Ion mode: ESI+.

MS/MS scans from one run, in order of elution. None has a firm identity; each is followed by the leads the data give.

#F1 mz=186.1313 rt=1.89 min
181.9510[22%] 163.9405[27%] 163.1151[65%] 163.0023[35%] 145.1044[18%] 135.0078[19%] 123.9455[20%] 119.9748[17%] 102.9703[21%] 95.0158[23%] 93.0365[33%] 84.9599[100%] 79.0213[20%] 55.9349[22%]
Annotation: Not annotated.

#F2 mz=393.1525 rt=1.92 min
393.1520[27%](C16H21N6O6+ (precursor)) 361.1256[6%](C15H17N6O5+ (CH4O lost)) 301.1121[5%] 300.1080[72%](C14H14N5O3+ (C2H7NO3 lost)) 240.0879[24%] 230.1050[5%] 217.0902[5%] 216.0881[100%](C10H10N5O+) 150.0261[5%] 149.0237[9%](C8H5O3+) 129.1019[6%](C6H13N2O+) 86.0966[8%](C5H12N+) 84.0807[6%](C5H10N+) 70.0655[17%](C4H8N+)
Annotation: Tentatively COC(=O)NC(C(=O)OC)C(O)Cc1c(C)nc2n(C)c3nc[nH]c3c(=O)n12 (C16H20N6O6, [M+H]+). Likely class: Carboxylic acids and derivatives.
Structure candidates for C16H20N6O6 [M+H]+, most likely first: COC(=O)NC(C(=O)OC)C(O)Cc1c(C)nc2n(C)c3nc[nH]c3c(=O)n12: 0.64; COC(=O)NC(CC(O)c1c(C)nc2n(C)c3nc[nH]c3c(=O)n12)C(=O)OC (in silico): 0.03; not listed: 0.33

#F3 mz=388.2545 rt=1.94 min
371.2280[19%](C16H35O9+ (NH3 lost)) 221.1383[2%] 177.1124[17%](C8H17O4+ (piece *CCOCCOCCOCCO)) 140.0685[2%] 134.0896[2%] 133.0860[62%](C6H13O3+ (piece *CCOCCOCCO)) 131.0702[2%] 129.1024[2%] 107.0706[2%] 90.0632[2%] 89.0598[100%](C4H9O2+ (piece *CCOCCO)) 86.0967[5%] 72.0810[5%] 70.0658[5%]
Annotation: Likely Octaethylene glycol, OCCOCCOCCOCCOCCOCCOCCOCCO (C16H34O9, [M+NH4]+). Likely class: Organooxygen compounds.
Structure candidates for C16H34O9 [M+NH4]+, most likely first: Octaethylene glycol, OCCOCCOCCOCCOCCOCCOCCOCCO: 0.90; not listed: 0.10

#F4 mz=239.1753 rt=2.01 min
239.1756[100%](C13H23N2O2+ (precursor)) 221.1654[3%](C13H21N2O+ (H2O lost)) 221.1169[2%] 203.1077[2%] 195.1240[2%] 179.1061[2%](C11H15O2+ (C2H8N2 lost)) 135.0800[2%](C9H11O+) 133.0860[9%] 123.0802[2%](C8H11O+) 102.9599[2%] 89.0599[20%] 73.0288[2%](C3H5O2+) 69.0451[28%](C3H5N2+) 59.0493[2%](C3H7O+)
Annotation: Ion C13H23N2O2+, likely [M+H]+ of C13H22N2O2; structure open.
Structure candidates for C13H22N2O2 [M+H]+, most likely first: 10-imidazol-1-yldecanoic acid, O=C(O)CCCCCCCCCn1ccnc1: 0.50; 8-imidazol-1-yl-8-methylnonanoic acid, CC(C)(CCCCCCC(=O)O)n1ccnc1: 0.04; not listed: 0.46

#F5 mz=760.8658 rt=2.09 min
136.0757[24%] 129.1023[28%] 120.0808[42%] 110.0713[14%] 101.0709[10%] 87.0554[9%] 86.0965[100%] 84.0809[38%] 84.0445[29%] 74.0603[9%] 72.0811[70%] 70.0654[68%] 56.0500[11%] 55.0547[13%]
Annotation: No confident match or formula.

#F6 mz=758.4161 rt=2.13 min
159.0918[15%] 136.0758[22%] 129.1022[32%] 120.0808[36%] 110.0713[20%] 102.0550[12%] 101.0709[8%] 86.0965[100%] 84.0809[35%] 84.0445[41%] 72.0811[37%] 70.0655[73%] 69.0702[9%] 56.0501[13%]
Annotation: Not annotated.

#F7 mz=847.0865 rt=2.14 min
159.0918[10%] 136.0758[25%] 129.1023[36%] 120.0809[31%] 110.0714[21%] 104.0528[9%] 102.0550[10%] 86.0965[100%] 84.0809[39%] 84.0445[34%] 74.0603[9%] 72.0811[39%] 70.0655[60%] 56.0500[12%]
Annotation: Unassigned.

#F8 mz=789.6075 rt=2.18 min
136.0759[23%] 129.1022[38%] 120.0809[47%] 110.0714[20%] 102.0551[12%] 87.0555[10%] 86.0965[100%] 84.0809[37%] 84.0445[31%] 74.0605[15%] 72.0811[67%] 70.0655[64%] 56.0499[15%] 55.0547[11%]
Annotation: Unknown.
